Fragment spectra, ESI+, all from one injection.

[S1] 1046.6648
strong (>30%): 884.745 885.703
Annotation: Best ion formula, uncertain: C52H97NNaO18+. Another ion of the same compound would help confirm this. Retention 1080 s.

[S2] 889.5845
strong (>30%): 629.538 [C37H73O7+]
medium (5-30%): 345.225 583.334 745.595 804.516 871.545
weak (<5%): 341.301
Annotation: Tentatively the lipid PI 38:3 (C47H85O13P, [M+H]+). A better scan would help confirm this. Estimated probability 0.69. Retention 1081 s.

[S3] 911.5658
strong (>30%): 282.939 651.510 [C35H71O10+]
medium (5-30%): 629.543 669.489 [C38H70O7P+]
Annotation: C47H85NaO13P+; most likely C47H85O13P as [M+Na]+. No structure assigned. A better scan would help confirm this. Estimated probability 0.76. Retention 1086 s.

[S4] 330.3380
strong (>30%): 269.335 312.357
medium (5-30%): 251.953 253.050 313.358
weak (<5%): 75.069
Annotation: Best ion formula, uncertain: C20H44NO2+. A better scan would help confirm this. Much of the strong signal is not assigned to this ion. Retention 1087 s.

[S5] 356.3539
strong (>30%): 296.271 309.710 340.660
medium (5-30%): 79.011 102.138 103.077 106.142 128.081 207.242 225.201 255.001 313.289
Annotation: Ion formula C22H46NO2+; adduct and structure open. Much of the strong signal is not assigned to this ion. Retention 1091 s.

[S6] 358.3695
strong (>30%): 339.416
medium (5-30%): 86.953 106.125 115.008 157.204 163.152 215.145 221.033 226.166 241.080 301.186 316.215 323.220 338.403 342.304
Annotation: Best ion formula, uncertain: C22H48NO2+. Retention 1092 s.

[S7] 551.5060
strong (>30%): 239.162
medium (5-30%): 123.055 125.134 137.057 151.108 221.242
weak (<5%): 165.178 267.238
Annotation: Ion formula C35H67O4+; adduct and structure open. A better scan would help confirm this. Much of the strong signal is not assigned to this ion. Retention 1094 s.

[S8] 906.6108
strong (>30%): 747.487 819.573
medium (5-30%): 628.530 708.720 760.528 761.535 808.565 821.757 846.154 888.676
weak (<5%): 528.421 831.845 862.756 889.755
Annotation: Best ion formula, uncertain: C47H89NO13P+. A better scan would help confirm this. Retention 1094 s.

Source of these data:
Organism: Homo sapiens
Instrument: LTQ Orbitrap Velos
Preparation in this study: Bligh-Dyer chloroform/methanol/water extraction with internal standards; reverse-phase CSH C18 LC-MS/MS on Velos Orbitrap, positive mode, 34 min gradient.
Time: 48 h
Strain: HEK293T
Treatment: viral protein S plasmid
Material: cells
Project: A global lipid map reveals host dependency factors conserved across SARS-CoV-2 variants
